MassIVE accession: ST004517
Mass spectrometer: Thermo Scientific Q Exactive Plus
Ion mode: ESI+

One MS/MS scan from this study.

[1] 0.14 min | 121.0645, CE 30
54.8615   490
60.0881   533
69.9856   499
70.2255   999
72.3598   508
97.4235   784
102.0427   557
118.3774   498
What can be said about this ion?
Tentative composition C8H9O+. Some main peaks are unassigned, so the spectrum may be mixed. The spectrum may be mixed.
